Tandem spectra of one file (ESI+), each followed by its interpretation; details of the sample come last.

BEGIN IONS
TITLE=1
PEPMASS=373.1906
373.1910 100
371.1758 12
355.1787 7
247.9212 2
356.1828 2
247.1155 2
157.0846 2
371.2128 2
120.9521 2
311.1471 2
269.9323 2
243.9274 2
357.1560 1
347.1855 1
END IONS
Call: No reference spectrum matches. Tentative formulas, best first: C15H35O6P2+ (31% of fragment height). Neutral losses: H2O to 355.1787. Observed at 2.3 min.

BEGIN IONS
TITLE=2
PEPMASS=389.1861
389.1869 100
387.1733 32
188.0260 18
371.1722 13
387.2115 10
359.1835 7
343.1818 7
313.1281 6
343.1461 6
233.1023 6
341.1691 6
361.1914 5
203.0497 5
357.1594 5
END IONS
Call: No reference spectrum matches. No formula scored well. Neutral losses: CO to 361.1914, CH4O to 357.1594. Observed at 2.3 min.

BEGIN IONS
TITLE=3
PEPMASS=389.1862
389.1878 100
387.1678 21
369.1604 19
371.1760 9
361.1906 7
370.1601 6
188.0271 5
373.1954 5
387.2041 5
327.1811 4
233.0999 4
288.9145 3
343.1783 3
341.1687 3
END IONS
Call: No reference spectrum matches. No formula scored well. Neutral losses: H2O to 371.1760, CO to 361.1906. Observed at 2.4 min.

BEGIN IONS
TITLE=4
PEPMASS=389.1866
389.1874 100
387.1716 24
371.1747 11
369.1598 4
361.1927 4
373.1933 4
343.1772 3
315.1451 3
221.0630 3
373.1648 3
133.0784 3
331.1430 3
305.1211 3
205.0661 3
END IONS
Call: Tentative composition C24H25N2O3+. Observed at 2.5 min.

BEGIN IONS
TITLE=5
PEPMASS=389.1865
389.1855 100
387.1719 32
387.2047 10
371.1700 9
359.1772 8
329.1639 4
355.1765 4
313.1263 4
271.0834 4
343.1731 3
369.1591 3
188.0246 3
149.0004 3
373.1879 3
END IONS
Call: Tentative composition C24H25N2O3+. Observed at 2.5 min.

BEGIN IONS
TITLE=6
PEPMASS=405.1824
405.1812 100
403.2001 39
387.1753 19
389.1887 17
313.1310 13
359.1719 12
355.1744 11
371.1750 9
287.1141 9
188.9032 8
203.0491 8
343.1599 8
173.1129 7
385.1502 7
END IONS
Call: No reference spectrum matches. No formula scored well. Observed at 2.6 min.

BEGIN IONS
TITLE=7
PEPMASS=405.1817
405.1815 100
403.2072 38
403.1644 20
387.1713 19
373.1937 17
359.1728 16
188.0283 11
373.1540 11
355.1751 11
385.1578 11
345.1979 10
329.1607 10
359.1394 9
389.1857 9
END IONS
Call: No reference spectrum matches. No formula scored well. Neutral losses: H2O to 387.1713, CH4O to 373.1540, C2H6O to 359.1394. Observed at 2.7 min.

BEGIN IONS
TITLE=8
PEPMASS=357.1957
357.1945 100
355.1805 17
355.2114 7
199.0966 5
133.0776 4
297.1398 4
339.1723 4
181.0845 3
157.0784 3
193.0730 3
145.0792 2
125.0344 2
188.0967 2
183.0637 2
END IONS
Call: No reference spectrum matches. No formula scored well. Small ions: 125.0344 C5H5N2O2+. Observed at 2.7 min.

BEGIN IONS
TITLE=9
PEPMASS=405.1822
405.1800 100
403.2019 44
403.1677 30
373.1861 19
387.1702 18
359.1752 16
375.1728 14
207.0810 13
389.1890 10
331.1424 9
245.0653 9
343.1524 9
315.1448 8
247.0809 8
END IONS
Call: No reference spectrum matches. No formula scored well. Neutral losses: H2O to 387.1702, CH2O2 to 359.1752. Observed at 2.7 min.

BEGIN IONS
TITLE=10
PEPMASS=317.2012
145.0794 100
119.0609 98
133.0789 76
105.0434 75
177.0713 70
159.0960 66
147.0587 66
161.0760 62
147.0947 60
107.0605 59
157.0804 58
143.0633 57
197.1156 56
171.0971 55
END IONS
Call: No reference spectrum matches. No formula scored well. Small ions: 119.0609 C7H7N2+, 107.0605 C6H7N2+. Observed at 2.7 min.

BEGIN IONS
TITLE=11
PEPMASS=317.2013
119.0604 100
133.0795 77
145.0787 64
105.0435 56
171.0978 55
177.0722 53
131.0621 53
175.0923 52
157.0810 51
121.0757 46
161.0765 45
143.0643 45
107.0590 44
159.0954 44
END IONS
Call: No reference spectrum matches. No formula scored well. Small ions: 121.0757 C7H9N2+, 119.0604 C7H7N2+. Observed at 2.7 min.

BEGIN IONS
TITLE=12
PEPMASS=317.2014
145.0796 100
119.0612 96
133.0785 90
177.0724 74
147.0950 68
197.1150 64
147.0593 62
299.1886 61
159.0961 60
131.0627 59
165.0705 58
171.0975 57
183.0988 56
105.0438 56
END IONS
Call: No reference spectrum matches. No formula scored well. Observed at 2.8 min.

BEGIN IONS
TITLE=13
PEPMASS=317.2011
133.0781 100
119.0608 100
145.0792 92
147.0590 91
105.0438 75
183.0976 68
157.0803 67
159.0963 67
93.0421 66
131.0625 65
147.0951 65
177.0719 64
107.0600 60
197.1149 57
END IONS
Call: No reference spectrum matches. No formula scored well. Small ions: 119.0608 C7H7N2+, 107.0600 C6H7N2+. Observed at 2.8 min.

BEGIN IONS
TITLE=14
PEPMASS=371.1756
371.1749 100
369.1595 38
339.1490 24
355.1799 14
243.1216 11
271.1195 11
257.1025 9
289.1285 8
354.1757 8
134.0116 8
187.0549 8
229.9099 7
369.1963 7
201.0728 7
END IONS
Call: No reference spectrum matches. Tentative formulas, best first: C16H27N4O4S+ (62% of fragment height). Neutral losses: CH4O to 339.1490. Observed at 2.9 min.

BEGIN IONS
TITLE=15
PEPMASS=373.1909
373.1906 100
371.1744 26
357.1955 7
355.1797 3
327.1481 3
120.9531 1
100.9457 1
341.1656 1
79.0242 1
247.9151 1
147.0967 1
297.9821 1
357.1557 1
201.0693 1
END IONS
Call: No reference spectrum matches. Tentative formulas, best first: C24H25N2O2+ (54% of fragment height); C16H29N4O4S+ (53% of fragment height). If right, neutral C24H24N2O2, [M+H]+. If C24H25N2O2+: main product ions: 355.1797 C24H23N2O+, 341.1656 C23H21N2O+, 327.1481 C22H19N2O+. Neutral losses: H2O to 355.1797, C2H6O to 327.1481. Observed at 3.0 min.

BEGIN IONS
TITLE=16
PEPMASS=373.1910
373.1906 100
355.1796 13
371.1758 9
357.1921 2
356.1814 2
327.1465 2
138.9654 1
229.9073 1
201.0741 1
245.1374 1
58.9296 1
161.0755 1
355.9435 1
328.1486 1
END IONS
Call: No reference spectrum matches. Tentative formulas, best first: C24H25N2O2+ (33% of fragment height); C15H35O6P2+ (37% of fragment height). If right, neutral C24H24N2O2, [M+H]+. Neutral losses: H2O to 355.1796. Observed at 3.0 min.

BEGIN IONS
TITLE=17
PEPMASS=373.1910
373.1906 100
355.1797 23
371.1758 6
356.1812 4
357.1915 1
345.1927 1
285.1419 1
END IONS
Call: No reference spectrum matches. Tentative formulas, best first: C24H25N2O2+ (60% of fragment height); C15H35O6P2+ (60% of fragment height). If right, neutral C24H24N2O2, [M+H]+. Neutral losses: H2O to 355.1797. Observed at 3.1 min.

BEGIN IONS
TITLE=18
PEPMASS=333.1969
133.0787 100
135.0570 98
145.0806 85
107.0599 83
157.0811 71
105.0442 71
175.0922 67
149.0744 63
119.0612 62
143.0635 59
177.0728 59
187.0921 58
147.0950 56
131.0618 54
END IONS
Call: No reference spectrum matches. No formula scored well. Small ions: 107.0599 C6H7N2+, 105.0442 C6H5N2+. Observed at 3.1 min.

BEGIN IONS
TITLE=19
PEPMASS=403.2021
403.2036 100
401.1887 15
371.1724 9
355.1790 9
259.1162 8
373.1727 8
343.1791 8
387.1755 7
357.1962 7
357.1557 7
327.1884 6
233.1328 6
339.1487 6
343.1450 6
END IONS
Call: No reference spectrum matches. No formula scored well. Neutral losses: CH2O2 to 357.1962, C2H4O2 to 343.1791. Observed at 3.1 min.

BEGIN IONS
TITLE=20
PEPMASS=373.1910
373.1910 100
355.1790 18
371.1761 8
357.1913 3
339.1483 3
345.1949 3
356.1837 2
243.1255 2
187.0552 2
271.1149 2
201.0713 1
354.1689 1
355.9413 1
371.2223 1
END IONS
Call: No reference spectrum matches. No formula scored well. Neutral losses: H2O to 355.1790, CO to 345.1949. Observed at 3.1 min.

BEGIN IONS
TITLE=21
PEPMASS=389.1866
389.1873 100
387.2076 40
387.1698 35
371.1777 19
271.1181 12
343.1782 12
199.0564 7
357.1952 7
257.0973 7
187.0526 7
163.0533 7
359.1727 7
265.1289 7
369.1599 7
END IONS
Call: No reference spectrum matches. No formula scored well. Observed at 3.1 min.

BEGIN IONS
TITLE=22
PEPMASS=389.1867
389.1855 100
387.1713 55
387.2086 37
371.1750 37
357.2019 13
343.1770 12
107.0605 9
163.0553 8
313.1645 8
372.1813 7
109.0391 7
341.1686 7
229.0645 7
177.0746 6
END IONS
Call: Tentative composition C24H25N2O3+. Observed at 3.2 min.

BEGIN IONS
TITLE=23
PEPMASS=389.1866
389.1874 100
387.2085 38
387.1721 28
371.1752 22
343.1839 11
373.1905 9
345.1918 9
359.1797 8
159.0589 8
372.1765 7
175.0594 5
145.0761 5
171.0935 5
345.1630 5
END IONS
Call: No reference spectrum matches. No formula scored well. Neutral losses: H2O to 371.1752. Small ions: 145.0761 C9H9N2+. Observed at 3.2 min.

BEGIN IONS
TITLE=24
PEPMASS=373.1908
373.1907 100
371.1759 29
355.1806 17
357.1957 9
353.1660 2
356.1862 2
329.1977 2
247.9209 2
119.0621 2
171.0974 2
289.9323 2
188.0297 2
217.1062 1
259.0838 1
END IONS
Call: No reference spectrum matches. Tentative formulas, best first: C24H25N2O2+ (42% of fragment height); C16H29N4O4S+ (55% of fragment height). If right, neutral C24H24N2O2, [M+H]+. Neutral losses: H2O to 355.1806. Observed at 3.2 min.

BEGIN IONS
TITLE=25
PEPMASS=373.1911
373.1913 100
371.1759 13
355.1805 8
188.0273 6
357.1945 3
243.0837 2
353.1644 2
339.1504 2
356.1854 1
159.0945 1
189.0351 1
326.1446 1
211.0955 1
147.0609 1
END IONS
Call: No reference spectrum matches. Tentative formulas, best first: C16H29N4O4S+ (61% of fragment height). Neutral losses: H2O to 355.1805. Observed at 3.2 min.

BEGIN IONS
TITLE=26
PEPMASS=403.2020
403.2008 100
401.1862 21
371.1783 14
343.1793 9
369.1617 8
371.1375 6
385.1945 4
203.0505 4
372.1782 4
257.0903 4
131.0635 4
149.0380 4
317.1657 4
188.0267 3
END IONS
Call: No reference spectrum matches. No formula scored well. Neutral losses: C2H4O2 to 343.1793. Observed at 3.3 min.

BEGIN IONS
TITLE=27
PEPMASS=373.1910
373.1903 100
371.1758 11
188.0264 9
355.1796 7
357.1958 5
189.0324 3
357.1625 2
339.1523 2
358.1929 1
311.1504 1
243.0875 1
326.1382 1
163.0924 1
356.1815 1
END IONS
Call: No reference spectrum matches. Tentative formulas, best first: C16H29N4O4S+ (50% of fragment height). Neutral losses: H2O to 355.1796. Observed at 3.3 min.

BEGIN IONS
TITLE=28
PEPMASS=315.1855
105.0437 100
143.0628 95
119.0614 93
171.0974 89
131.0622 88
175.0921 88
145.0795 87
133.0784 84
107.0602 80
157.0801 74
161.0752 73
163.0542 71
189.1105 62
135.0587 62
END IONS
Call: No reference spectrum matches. No formula scored well. Small ions: 107.0602 C6H7N2+. Observed at 3.3 min.

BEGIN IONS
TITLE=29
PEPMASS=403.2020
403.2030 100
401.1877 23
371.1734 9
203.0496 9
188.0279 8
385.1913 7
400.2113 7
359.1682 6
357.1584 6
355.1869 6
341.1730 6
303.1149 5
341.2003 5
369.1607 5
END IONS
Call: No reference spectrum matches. No formula scored well. Neutral losses: H2O to 385.1913, C2H6O to 357.1584. Observed at 3.3 min.

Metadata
Instrument: maXis
Extract: dichloromethane-methanol (1:1)
Run type: standard
Method: C18 reverse phase, ESI positive, maXis
Data set: Sarcophyton coral samples from Palau
Accession: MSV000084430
